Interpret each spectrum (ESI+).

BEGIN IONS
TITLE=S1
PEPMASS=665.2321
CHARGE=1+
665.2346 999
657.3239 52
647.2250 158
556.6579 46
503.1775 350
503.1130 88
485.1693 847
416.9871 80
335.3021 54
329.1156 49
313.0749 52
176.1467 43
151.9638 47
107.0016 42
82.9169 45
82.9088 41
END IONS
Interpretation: Losses from the precursor: C6H10O5 to 503.1775, C6H12O6 to 485.1693. No confident formula. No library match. tR 229 s.

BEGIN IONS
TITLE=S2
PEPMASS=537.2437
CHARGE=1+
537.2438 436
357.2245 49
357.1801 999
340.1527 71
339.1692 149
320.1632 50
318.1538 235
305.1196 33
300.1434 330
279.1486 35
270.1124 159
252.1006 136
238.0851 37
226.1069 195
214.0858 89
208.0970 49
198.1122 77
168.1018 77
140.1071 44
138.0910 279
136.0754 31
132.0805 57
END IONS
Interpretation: Losses from the precursor: C6H12O6 to 357.1801. Small ions: 132.0805 C9H10N+. Formula candidates: C26H37N2O10+ (100% of fragment height). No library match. tR 232 s.

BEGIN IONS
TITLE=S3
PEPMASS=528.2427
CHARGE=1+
528.2435 639 precursor
366.1904 999 C19H28NO6+
348.1802 122 C19H26NO5+
346.1852 38
334.1641 349 C18H24NO5+
296.1486 71 C15H22NO5+
264.1229 96 C14H18NO4+
245.1170 38
231.1009 41 C14H15O3+
203.1062 53 C13H15O2+
184.1330 142 C10H18NO2+
165.0911 46 C10H13O2+
165.0544 456 C9H9O3+
151.0752 40
151.0393 53 C8H7O3+
145.0491 50 C6H9O4+
127.0386 42 C6H7O3+
116.0706 41 C5H10NO2+
98.0602 42 C5H8NO+
87.0443 86 C4H7O2+
86.0604 43 C4H8NO+
85.0288 98 C4H5O2+
END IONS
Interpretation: Likely formula C25H37NO11 ([M+H]+, ion C25H38NO11+). tR 235 s.
Possible structures for C25H37NO11 [M+H]+ (probability): C=CC1C(OC2OC(CO)C(O)C(O)C2O)OC=C(C(=O)OC)C1C=CC1CCCN1CCCC(=O)O (in silico), p=0.12; not listed, p=0.88

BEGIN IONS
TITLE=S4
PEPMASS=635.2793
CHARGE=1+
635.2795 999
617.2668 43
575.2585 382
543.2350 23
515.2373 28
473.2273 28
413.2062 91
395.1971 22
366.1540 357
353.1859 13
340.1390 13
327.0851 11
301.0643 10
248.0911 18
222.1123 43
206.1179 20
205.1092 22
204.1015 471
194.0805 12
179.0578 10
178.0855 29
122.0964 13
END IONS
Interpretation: Losses from the precursor: C2H4O2 to 575.2585. Formula candidates: C31H43N2O12+ (100% of fragment height). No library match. tR 240 s.

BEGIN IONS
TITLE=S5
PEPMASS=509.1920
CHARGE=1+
509.1911 999 precursor
491.1802 33 C25H28N2NaO7+ (loss of H2O)
477.1632 15 C24H26N2NaO7+ (loss of CH4O)
473.8812 7
459.1540 66
415.1648 12
403.1650 39 C24H23N2O4+
390.1553 10 C20H24NO7+
347.1228 110
335.1747 21 C21H23N2O2+
329.1112 18 C15H18N2NaO5+
315.0871 7 C17H15O6+
303.1485 104 C20H19N2O+
276.2245 7
184.8300 6
147.0433 13 C9H7O2+
135.1748 6
82.9037 7
END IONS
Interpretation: Best ion formula, uncertain: C25H30N2NaO8+. This ion alone may not settle the call. tR 246 s.

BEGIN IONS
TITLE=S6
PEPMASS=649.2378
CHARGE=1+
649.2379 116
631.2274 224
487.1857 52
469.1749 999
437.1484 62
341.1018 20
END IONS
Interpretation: Losses from the precursor: H2O to 631.2274, C6H12O6 to 469.1749. Formula candidates: C34H37N2O11+ (100% of fragment height). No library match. tR 252 s.

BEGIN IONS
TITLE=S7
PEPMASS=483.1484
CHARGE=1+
321.0960 231 C16H17O7+
303.0856 949 C16H15O6+
289.0700 341 C15H13O6+
275.0907 442 C15H15O5+
271.0594 999 C15H11O5+
261.0753 200 C14H13O5+
253.0492 124 C15H9O4+
252.0623 172 C12H12O6+•
243.0647 965 C14H11O4+
229.0491 107 C13H9O4+
225.0541 109 C14H9O3+
220.0362 216 C11H8O5+•
215.0697 413 C13H11O3+
201.0541 184 C12H9O3+
191.0699 299 C11H11O3+
189.0542 137 C11H9O3+
173.0593 111 C11H9O2+
163.0751 153 C10H11O2+
161.0593 115 C10H9O2+
127.0389 126 C6H7O3+
113.0234 352 C5H5O3+
85.0288 189 C4H5O2+
END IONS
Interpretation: Likely formula C22H26O12 ([M+H]+, ion C22H27O12+). tR 253 s.

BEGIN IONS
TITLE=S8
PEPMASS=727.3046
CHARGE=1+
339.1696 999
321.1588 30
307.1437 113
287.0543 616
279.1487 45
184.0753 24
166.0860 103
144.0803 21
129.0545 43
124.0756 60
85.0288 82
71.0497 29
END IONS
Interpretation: Small ions: 124.0756 C7H10NO+, 85.0288 C4H5O2+. No confident formula. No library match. tR 254 s.

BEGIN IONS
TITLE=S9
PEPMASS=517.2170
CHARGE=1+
517.2159 327 precursor
500.1903 999 C26H30NO9+ (loss of NH3)
488.1878 31
355.1640 88 C20H23N2O4+
338.1379 285 C20H20NO4+
337.1544 57 C20H21N2O3+
326.1378 183 C19H20NO4+
320.1273 187 C20H18NO3+
308.1272 130 C19H18NO3+
302.1175 35
285.1222 34
282.1488 31
276.1377 26
269.1038 78
268.0961 94 C16H14NO3+
267.1120 31
251.0937 51
250.0862 28
170.0961 45 C12H12N+
151.0387 40 C8H7O3+
144.0805 170 C10H10N+
85.0288 38
END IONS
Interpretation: Likely Strictosidinic acid, C=CC1C(OC2OC(CO)C(O)C(O)C2O)OC=C(C(=O)O)C1CC1NCCc2c1[nH]c1ccccc21 or a close isomer (C26H32N2O9, [M+H]+). Likely class: Prenol lipids. tR 257 s.
Possible structures for C26H32N2O9 [M+H]+ (probability): Strictosidinic acid, C=CC1C(OC2OC(CO)C(O)C(O)C2O)OC=C(C(=O)O)C1CC1NCCc2c1[nH]c1ccccc21, p=0.86; not listed, p=0.14

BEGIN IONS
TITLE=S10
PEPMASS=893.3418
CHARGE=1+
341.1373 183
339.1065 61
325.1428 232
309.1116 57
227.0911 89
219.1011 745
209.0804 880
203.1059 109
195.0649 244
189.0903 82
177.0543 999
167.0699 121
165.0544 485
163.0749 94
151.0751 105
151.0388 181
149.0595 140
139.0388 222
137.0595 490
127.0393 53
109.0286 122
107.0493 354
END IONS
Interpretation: Small ions: 127.0393 C6H7O3+, 109.0286 C6H5O2+, 107.0493 C7H7O+. No confident formula. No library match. tR 257 s.

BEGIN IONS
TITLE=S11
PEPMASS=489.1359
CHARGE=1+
489.1361 999 precursor
471.1253 196 C22H24NaO10+ (loss of H2O)
353.0827 28 C14H18NaO9+
340.9944 16
333.0800 19
327.0838 20 C16H16NaO6+
309.0724 25 C16H14NaO5+
284.3491 9
243.1353 9 C14H20NaO2+
201.1226 15
185.0420 10 C6H10NaO5+
182.7923 7
160.8243 7
121.9914 6
100.1122 18
98.8556 7
68.9732 7
END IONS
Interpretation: Best ion formula, uncertain: C22H26NaO11+. tR 259 s.

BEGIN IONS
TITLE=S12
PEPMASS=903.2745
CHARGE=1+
449.1062 21
287.0543 999 C15H11O6+
239.0911 26
147.0648 57 C6H11O4+
129.0545 106 C6H9O3+
111.0442 40
85.0288 158 C4H5O2+
83.0498 27
71.0496 63 C4H7O+
END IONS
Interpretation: [M+H]+ of C39H50O24; a weak lead is CC1OC(OCC2OC(OC3C(Oc4c(-c5ccc(O)cc5)oc5cc(OC6OC(C)C(O)C(O)C6O)cc(O)c5c4=O)OC(CO)C(O)C3O)C(O)C(O)C2O)C(O)C(O)C1O or something close to it. Likely class: Flavonoids. tR 259 s.
Possible structures for C39H50O24 [M+H]+ (probability): CC1OC(Oc2c(-c3ccc(O)cc3)oc3cc(OC4OC(C)C(O)C(O)C4OC4OC(CO)C(O)C(O)C4OC4OC(CO)C(O)C(O)C4O)cc(O)c3c2=O)C(O)C(O)C1O, p=0.13; CC1OC(OCC2OC(OC3C(Oc4c(-c5ccc(O)cc5)oc5cc(OC6OC(C)C(O)C(O)C6O)cc(O)c5c4=O)OC(CO)C(O)C3O)C(O)C(O)C2O)C(O)C(O)C1O, p=0.08; CC1OC(OC2C(O)C(C)OC(Oc3cc(O)c4c(=O)c(OC5OC(COC6OC(CO)C(O)C(O)C6O)C(O)C(O)C5O)c(-c5ccc(O)cc5)oc4c3)C2O)C(O)C(O)C1O, p=0.07; CC1OC(Oc2cc(O)c3c(=O)c(OC4OC(C)C(OC5OC(CO)C(O)C(O)C5O)C(O)C4O)c(-c4ccc(O)cc4)oc3c2)C(O)C(O)C1OC1OC(CO)C(O)C(O)C1O, p=0.04; not listed, p=0.68

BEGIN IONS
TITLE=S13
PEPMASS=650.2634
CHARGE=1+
650.2627 173 precursor
488.2115 458 C22H34NO11+
470.2012 222 C22H32NO10+
342.1047 210 C26H14O+•
341.1011 149 C19H17O6+
339.1076 182 C16H19O8+
326.1590 227 C16H24NO6+
308.1480 139 C16H22NO5+
276.1431 263 C12H22NO6+
258.1331 517 C12H20NO5+
198.1123 191 C10H16NO3+
195.0650 611 C10H11O4+
177.0544 331 C10H9O3+
174.1124 405 C8H16NO3+
151.0387 999 C8H7O3+
149.0596 161 C9H9O2+
132.1017 318
128.1069 135
125.0230 211 C6H5O3+
123.0441 127 C7H7O2+
107.0493 155 C7H7O+
95.0494 164 C6H7O+
END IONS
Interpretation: Best ion formula, uncertain: C28H44NO16+. This scan alone may not settle the call. tR 262 s.

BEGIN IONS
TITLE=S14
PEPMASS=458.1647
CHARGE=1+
296.1121 999 C14H18NO6+
278.1017 76 C14H16NO5+
260.0913 27
250.1067 172 C13H16NO4+
226.0704 500 C10H12NO5+
208.0597 23
180.0650 65 C9H10NO3+
149.0594 23
END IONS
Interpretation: Likely formula C20H27NO11 ([M+H]+, ion C20H28NO11+). Likely class: Carboxylic acids and derivatives. tR 266 s.
Possible structures for C20H27NO11 [M+H]+ (probability): C=CC1C(OC2OC(CO)C(O)C(O)C2O)OC=C2C(=O)N3C(C(=O)O)CC(O)C3CC21 (in silico), p=0.13; C=CC1C(OC2OC(CO)C(O)C(O)C2O)OC=C2C(=O)N3C(CC(O)C3C(=O)O)CC21 (in silico), p=0.04; not listed, p=0.83

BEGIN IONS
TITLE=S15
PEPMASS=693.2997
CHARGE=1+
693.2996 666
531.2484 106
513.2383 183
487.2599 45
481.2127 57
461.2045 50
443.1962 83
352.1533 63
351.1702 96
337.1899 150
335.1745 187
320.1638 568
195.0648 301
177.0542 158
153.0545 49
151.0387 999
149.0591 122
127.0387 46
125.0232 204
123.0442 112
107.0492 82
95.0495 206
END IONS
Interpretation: Losses from the precursor: C6H10O5 to 531.2484, C6H12O6 to 513.2383. Small ions: 125.0232 C6H5O3+, 123.0442 C7H7O2+, 107.0492 C7H7O+, 95.0495 C6H7O+. No confident formula. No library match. tR 272 s.

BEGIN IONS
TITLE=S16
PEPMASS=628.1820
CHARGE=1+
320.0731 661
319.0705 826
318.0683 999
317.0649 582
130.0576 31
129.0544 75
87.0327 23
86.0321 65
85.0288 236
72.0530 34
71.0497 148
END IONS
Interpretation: Small ions: 85.0288 C4H5O2+, 71.0497 C4H7O+. No confident formula. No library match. tR 276 s.

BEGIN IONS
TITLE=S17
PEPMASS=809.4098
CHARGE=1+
809.4119 999 precursor
791.3988 237 C46H55N4O8+ (loss of H2O)
749.3906 175 C44H53N4O7+ (loss of C2H4O2)
731.3810 63 C44H51N4O6+ (loss of C2H6O3)
710.3533 31 C42H50N2O8+•
647.3590 136 C40H47N4O4+
579.2686 66 C32H39N2O8+
541.2509 28 C36H33N2O3+
540.2845 257 C33H38N3O4+
527.2377 121 C28H35N2O8+
522.2753 88 C33H36N3O3+
508.2605 63
480.2643 61 C31H34N3O2+
441.2172 34 C28H29N2O3+
335.1739 45 C21H23N2O2+
310.1442 35 C19H20NO3+
260.1288 28 C15H18NO3+
224.1287 24 C12H18NO3+
222.1120 63 C12H16NO3+
214.1211 79 C12H14N4+•
185.1063 83 C12H13N2+
156.0802 31 C11H10N+
END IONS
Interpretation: Likely formula C46H56N4O9 ([M+H]+, ion C46H57N4O9+). tR 278 s.
Possible structures for C46H56N4O9 [M+H]+ (probability): CCC1(O)CN2CCc3c([nH]c4ccccc34)C1C(C=C(C(=O)OC)c1cc3c(cc1OC)N(C)C1C(O)(C(=O)OC)C(OC(C)=O)C4(CC)C=CCN5CCC31C54)C2, p=0.11; Leurosine, CCC12CN3CCc4c([nH]c5ccccc45)C(C(=O)OC)(c4cc5c(cc4OC)N(C)C4C(O)(C(=O)OC)C(OC(C)=O)C6(CC)C=CCN7CCC54C76)CC(C3)C1O2, p=0.05; CCC1(O)CN2CCC34C(=Nc5ccccc53)C(C(=O)OC)(c3cc5c(cc3OC)N(C)C3C(O)(C(=O)OC)C(OC(C)=O)C6(CC)C=CCN7CCC53C76)CC(C2)C14, p=0.04; not listed, p=0.80

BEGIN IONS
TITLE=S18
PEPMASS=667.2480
667.2474 999 precursor
649.2353 40
544.1804 107 C27H30NO11+
505.1956 422 C28H29N2O7+
487.1838 74
382.1275 873 C21H20NO6+
364.1169 109 C21H18NO5+
322.1062 96 C19H16NO4+
304.0958 69 C19H14NO3+
287.0544 185 C15H11O6+
239.0544 59 C11H11O6+
216.1017 19
186.0911 36 C12H12NO+
144.0805 225 C10H10N+
END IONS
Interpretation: Best ion formula, uncertain: C34H39N2O12+. tR 282 s.

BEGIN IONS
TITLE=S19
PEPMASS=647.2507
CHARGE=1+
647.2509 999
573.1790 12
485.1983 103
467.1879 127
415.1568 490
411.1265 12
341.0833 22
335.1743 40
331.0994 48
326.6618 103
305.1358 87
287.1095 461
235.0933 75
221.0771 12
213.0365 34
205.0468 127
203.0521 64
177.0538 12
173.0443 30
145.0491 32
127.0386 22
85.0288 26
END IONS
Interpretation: Losses from the precursor: C6H10O5 to 485.1983, C6H12O6 to 467.1879. Small ions: 85.0288 C4H5O2+. Formula candidates: C27H44NaO16+ (90% of fragment height). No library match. tR 283 s.

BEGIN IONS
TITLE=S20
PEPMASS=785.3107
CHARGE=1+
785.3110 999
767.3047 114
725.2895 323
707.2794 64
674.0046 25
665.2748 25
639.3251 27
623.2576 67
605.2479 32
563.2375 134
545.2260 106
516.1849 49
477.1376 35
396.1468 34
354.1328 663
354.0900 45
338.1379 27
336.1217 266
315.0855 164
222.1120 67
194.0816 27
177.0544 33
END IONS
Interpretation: Losses from the precursor: C2H4O2 to 725.2895, C6H10O5 to 623.2576. No confident formula. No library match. tR 283 s.

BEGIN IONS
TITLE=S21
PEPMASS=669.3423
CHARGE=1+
669.3418 999 precursor
637.3156 108 C41H41N4O3+ (loss of CH4O)
609.3201 10
548.2532 287 C34H34N3O4+
534.2377 16 C33H32N3O4+
516.2274 218 C33H30N3O3+
499.2593 10
488.2346 12
484.2014 31 C32H26N3O2+
476.2325 12 C31H30N3O2+
462.2156 14 C30H28N3O2+
456.2066 8
430.1916 11
409.1548 7
347.1744 61 C22H23N2O2+
315.1481 10
262.1457 25
214.0850 10
206.1173 18 C12H16NO2+
130.0649 14 C9H8N+
120.0807 21 C8H10N+
END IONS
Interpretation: Likely formula C42H44N4O4 ([M+H]+, ion C42H45N4O4+). tR 288 s.
Possible structures for C42H44N4O4 [M+H]+ (probability): CCC12C=CCN3CCC4(C(=C(C(=O)OC)C1)Nc1ccc(C5CC67c8ccccc8NC68C=CC6(C=CCN5C67)CC8C(=O)OC)cc14)C32 (in silico), p=0.16; not listed, p=0.84

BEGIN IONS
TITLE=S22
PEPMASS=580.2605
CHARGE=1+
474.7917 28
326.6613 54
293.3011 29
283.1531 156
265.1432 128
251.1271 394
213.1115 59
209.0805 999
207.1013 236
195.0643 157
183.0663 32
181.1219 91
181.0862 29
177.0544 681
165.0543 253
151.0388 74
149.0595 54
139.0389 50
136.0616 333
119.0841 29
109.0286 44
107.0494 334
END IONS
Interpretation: Small ions: 139.0389 C7H7O3+, 136.0616 C5H6N5+, 107.0494 C7H7O+. Often a marker: 136.0616 (protonated adenine); isomers are possible. No confident formula. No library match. tR 288 s.

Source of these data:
Sample origin: Catharanthus roseus
Mass spectrometer: Orbitrap Fusion
Material: flower
Setting: botanical garden, adult live plants
Study: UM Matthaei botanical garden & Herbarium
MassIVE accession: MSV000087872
